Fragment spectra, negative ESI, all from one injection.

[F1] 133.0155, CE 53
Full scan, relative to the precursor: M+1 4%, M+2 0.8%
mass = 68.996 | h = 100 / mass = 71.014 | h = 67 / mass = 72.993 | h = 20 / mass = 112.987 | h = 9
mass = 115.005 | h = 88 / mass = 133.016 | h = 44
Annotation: Best ion formula, uncertain: C5HN4O-. This scan alone may not settle the call. Eluted at 316 s.

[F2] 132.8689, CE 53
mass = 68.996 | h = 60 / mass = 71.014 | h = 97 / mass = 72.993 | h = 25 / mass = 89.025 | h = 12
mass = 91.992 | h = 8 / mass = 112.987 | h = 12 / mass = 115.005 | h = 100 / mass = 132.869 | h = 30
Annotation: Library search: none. Formula: undetermined. The spectrum may be mixed. Eluted at 320 s.

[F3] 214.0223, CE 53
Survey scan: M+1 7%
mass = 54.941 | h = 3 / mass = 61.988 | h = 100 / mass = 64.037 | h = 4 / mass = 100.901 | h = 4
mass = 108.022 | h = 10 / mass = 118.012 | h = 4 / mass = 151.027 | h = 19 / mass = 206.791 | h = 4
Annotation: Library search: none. Formula: undetermined. Eluted at 306 s.

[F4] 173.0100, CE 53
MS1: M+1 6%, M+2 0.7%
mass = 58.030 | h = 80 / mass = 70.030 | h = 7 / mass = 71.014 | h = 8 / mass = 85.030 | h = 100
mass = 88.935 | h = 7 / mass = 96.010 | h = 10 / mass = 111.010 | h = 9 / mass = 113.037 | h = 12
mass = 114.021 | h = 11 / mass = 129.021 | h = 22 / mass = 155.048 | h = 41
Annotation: C6H5O6-; most likely C6H6O6 as [M-H]-. No structure assigned. Some main peaks are unassigned, so the spectrum may be mixed. Eluted at 316 s.

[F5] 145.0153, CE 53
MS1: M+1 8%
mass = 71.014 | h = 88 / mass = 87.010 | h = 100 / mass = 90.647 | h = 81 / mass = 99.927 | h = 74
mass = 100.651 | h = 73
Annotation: Likely inorganic or metal-containing ion. This scan alone may not settle the call. Eluted at 326 s.

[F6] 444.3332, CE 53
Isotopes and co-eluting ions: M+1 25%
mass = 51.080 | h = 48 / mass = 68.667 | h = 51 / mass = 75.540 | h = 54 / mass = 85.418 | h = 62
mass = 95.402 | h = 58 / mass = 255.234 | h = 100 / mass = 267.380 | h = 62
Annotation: Best ion formula, uncertain: C24H46NO6-. This scan alone may not settle the call. Some main peaks are unassigned, so the spectrum may be mixed. Eluted at 316 s.

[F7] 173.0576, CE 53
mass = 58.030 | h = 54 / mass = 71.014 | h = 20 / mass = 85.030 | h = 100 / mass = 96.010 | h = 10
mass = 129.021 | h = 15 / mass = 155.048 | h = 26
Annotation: Best ion formula, uncertain: C6H9N2O4-. The spectrum may be mixed. Eluted at 312 s.
Fragment ions: 58.030 C2H4NO- (C4H5NO3 lost); 71.014 C3H3O2- (C3H6N2O2 lost); 85.030 C4H5O2- (C2H4N2O2 lost); 96.010 C4H2NO2- (C2H7NO2 lost)

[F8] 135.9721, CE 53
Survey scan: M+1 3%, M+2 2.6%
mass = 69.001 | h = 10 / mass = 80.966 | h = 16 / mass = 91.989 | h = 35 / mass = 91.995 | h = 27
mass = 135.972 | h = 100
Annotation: Likely inorganic or metal-containing ion. This scan alone may not settle the call. Eluted at 312 s.

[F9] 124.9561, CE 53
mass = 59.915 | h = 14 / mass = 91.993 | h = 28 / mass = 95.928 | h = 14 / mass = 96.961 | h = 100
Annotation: Likely inorganic or metal-containing ion. Eluted at 329 s.

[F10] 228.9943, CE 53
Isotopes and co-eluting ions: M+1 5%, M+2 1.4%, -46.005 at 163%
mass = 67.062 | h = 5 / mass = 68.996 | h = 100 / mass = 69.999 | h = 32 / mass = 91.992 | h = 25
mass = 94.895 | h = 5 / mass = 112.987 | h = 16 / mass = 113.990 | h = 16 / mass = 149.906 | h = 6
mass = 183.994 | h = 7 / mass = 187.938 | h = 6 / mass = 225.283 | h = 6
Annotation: Composition C4H3F6O4-; not identified further. Likely class: Organooxygen compounds. This scan alone may not settle the call. Eluted at 323 s.
Fragment ions: 68.996 CF3- (C3H3F3O4 lost)

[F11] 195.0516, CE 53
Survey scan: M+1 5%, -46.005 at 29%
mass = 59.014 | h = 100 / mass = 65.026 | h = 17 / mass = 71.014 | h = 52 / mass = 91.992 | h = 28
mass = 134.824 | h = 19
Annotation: Best ion formula, uncertain: C6H11O7-. This scan alone may not settle the call. Eluted at 322 s.
Fragment ions: 59.014 C2H3O2- (C4H8O5 lost); 71.014 C3H3O2- (C3H8O5 lost)

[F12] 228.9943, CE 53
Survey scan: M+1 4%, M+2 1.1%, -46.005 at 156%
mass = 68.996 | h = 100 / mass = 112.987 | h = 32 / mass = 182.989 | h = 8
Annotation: Best ion formula, uncertain: C4H3F6O4-. Eluted at 326 s.
Fragment ions: 68.996 CF3- (C3H3F3O4 lost); 182.989 C3HF6O2- (CH2O2 lost)

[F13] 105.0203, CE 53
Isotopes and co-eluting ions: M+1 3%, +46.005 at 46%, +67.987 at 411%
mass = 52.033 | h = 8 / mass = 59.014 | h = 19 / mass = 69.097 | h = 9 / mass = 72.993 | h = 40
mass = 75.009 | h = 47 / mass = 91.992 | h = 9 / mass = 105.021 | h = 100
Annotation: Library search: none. Formula: undetermined. Mass differences fit CH2O to 75.009, CH4O to 72.993, CH2O2 to 59.014. By mass alone: 75.009 C2H3O3-, 72.993 C2HO3-, 59.014 C2H3O2-. Eluted at 332 s.

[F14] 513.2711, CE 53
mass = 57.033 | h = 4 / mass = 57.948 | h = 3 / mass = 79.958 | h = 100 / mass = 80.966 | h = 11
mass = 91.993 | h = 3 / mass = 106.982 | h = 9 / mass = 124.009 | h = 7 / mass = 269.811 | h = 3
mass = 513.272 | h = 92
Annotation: C26H42NO7S-; most likely C26H43NO7S as [M-H]-. No structure assigned. Likely class: Steroids and steroid derivatives. What was isolated is the M+1 isotope of that ion. Eluted at 319 s.

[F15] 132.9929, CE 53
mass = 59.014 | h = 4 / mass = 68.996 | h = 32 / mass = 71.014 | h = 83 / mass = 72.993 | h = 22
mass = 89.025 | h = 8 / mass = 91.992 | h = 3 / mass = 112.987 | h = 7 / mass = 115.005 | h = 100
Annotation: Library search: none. Formula: undetermined. By mass alone: 71.014 C3H3O2-. The spectrum may be mixed. Eluted at 329 s.

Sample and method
Mass spectrometer: Thermo Q Exactive Orbitrap
Run type: pooled QC
Run details: chromatography: HILIC; Merck SeQuant ZIC-HILIC (150 x 2.1 mm, 5 µm); material: Duodenum; treatment group: Quality Control
Dataset: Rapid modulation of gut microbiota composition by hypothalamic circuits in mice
